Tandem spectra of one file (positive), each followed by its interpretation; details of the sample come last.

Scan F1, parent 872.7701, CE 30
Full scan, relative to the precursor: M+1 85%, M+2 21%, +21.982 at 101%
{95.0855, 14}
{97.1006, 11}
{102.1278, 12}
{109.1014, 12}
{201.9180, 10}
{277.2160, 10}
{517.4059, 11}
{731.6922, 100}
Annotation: Tentative composition C55H102NO6+. tR 1196 s.

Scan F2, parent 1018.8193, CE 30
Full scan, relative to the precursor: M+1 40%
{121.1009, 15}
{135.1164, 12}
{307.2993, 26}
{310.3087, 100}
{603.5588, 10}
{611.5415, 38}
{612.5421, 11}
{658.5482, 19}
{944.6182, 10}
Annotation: Tentative composition C61H113NO8P+. tR 1197 s.

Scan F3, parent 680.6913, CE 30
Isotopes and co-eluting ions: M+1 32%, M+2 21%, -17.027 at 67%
{84.0672, 8}
{88.1120, 17} <C5H14N+>
{97.1017, 8} <C7H13+>
{141.9971, 9}
{237.2962, 9}
{280.2996, 19} <C19H38N+>
{298.3117, 31}
{382.4060, 18}
{405.7932, 7}
{495.2657, 10}
{551.3284, 14}
{662.6807, 100} <C44H88NO2+ (loss of H2O)>
Annotation: C44H90NO3+; most likely C44H89NO3 as [M+H]+. No structure assigned. Likely class: Sphingolipids. A better scan would help confirm this. tR 1204 s.

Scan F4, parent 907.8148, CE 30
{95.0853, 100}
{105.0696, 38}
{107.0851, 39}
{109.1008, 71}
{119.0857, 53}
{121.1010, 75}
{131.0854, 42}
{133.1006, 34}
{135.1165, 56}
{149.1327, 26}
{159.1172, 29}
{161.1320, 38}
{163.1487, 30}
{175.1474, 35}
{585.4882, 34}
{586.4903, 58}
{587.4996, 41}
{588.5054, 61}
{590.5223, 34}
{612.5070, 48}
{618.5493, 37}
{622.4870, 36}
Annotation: Low-mass fragments fit 161.1320 C12H17+, 135.1165 C10H15+, 133.1006 C10H13+, 131.0854 C10H11+, 121.1010 C9H13+, 119.0857 C9H11+, 109.1008 C8H13+, 107.0851 C8H11+, 105.0696 C8H9+, 95.0853 C7H11+. The spectrum may be mixed. tR 1215 s.

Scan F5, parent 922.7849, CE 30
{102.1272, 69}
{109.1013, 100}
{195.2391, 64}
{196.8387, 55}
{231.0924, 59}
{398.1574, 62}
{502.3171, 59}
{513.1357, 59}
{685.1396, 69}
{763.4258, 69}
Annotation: Tentative composition C59H104NO6+. The spectrum may be mixed. tR 1198 s.

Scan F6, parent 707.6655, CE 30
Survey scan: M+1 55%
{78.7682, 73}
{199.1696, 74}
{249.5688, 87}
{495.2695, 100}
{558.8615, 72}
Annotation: Tentative composition C44H87N2O4+. Another ion of the same compound would help confirm this. Much of the strong signal is not assigned to this ion. tR 1201 s.

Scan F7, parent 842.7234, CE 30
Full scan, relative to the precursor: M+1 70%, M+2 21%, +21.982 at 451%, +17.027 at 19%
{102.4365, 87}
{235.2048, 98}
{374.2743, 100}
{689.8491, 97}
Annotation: Tentative composition C53H96NO6+. A better scan would help confirm this. Much of the strong signal is not assigned to this ion. tR 1187 s.

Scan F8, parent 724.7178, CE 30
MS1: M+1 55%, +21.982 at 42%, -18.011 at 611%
{79.9786, 5}
{88.1119, 100} <C5H14N+>
{102.1277, 5} <C6H16N+>
{259.7623, 5}
{328.3214, 7} <C20H42NO2+>
{706.7084, 16}
Annotation: Tentative composition C46H94NO4+. tR 1210 s.

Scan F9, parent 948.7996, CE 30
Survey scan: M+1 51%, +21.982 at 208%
{101.0513, 77}
{102.1283, 100}
{109.1014, 80} <C8H13+>
{263.2395, 74}
{297.7981, 70}
{500.7913, 70}
{587.5972, 78}
{601.5214, 83} <C42H67NO+•>
Annotation: Tentative composition C61H106NO6+. tR 1201 s.

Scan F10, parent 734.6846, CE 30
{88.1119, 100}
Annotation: Tentative formulas, best first: C47H92NO2S+ (score 0.25, explains 54%). Low-mass fragments fit 88.1119 C5H14N+. The spectrum may be mixed. tR 1203 s.

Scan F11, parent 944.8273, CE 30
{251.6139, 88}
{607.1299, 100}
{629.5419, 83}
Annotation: Tentative composition C59H110NO7+. A better scan would help confirm this. Much of the strong signal is not assigned to this ion. The spectrum may be mixed. tR 1190 s.

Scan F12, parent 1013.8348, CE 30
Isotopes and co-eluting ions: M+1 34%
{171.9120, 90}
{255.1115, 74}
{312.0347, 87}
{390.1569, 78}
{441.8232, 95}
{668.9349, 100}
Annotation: Tentative composition C59H115NO9P+. What was isolated is the M+1 isotope of that ion. tR 1199 s.

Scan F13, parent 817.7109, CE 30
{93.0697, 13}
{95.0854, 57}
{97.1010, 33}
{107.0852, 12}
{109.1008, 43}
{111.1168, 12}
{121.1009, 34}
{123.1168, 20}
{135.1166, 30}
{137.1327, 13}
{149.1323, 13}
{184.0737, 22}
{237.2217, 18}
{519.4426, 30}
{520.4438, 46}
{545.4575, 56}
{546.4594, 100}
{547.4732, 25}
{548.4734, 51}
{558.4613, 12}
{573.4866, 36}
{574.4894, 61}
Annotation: The ion is C51H94NO6+. What was isolated is the M+1 isotope of that ion. tR 1204 s.

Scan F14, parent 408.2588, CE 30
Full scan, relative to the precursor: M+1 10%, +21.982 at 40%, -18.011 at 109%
{80.8992, 53}
{88.1119, 100} <C5H14N+>
{89.0595, 55} <C4H9O2+>
{195.1234, 77}
Annotation: Tentative composition C19H38NO8+. tR 1193 s.

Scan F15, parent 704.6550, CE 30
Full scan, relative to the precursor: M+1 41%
{88.1123, 94}
{102.1276, 95}
{109.1012, 88} <C8H13+>
{156.1517, 84}
{253.9774, 74}
{281.1408, 86}
{289.2523, 100} <C20H33O+>
Annotation: Tentative composition C45H86NO4+. tR 1197 s.

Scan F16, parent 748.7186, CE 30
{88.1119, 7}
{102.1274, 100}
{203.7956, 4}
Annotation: Tentative formulas, best first: C48H94NO4+ (score 0.23, explains 69%). Low-mass fragments fit 102.1274 C6H16N+, 88.1119 C5H14N+. The spectrum may be mixed. tR 1202 s.

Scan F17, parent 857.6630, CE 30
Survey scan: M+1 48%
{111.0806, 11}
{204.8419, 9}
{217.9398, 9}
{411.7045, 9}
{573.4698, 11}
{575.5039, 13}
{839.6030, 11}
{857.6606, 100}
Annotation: The ion is C54H90NaO6+. Another ion of the same compound would help confirm this. tR 1198 s.

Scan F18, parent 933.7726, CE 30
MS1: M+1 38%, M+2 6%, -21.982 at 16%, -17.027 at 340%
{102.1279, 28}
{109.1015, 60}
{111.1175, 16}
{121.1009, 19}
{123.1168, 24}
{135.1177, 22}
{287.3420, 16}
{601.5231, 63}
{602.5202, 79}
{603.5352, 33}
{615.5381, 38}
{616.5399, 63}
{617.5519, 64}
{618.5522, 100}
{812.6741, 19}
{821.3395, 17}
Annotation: Tentative composition C60H102NO6+. What was isolated is the M+1 isotope of that ion. tR 1205 s.

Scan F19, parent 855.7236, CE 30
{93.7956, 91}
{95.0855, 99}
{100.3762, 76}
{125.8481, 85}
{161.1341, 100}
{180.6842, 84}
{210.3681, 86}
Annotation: Tentative composition C54H96NO6+. What was isolated is the M+1 isotope of that ion. tR 1201 s.

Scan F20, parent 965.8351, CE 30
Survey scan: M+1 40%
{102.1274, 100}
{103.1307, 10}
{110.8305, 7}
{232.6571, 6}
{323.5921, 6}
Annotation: Tentative composition C62H110NO6+. What was isolated is the M+1 isotope of that ion. tR 1215 s.

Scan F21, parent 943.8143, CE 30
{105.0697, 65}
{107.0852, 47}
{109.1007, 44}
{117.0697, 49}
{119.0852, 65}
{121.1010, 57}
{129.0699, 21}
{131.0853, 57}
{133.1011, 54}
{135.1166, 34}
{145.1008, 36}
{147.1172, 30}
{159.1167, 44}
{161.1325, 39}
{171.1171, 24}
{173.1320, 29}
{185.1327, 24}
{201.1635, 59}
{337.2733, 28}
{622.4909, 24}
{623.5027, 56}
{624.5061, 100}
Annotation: The ion is C59H108NO7+. Likely class: Glycerolipids. What was isolated is the M+1 isotope of that ion. The spectrum may be mixed. tR 1196 s.

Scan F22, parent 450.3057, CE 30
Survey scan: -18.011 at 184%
{60.0808, 15} <C3H10N+>
{88.1119, 100} <C5H14N+>
{118.0059, 11}
{165.8383, 8}
{202.1380, 11}
Annotation: Tentative composition C22H44NO8+. Another ion of the same compound would help confirm this. tR 1207 s.

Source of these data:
Source: Caenorhabditis elegans
MS platform: Thermo Orbitrap ID-X Tribrid
Material: whole worms (day 1 adults)
Genotype: wild type
Medium: NGM plates with OP50, 51 mM NaCl
Time: day 1 adult
Method: positive mode lipidomics, C18
Sample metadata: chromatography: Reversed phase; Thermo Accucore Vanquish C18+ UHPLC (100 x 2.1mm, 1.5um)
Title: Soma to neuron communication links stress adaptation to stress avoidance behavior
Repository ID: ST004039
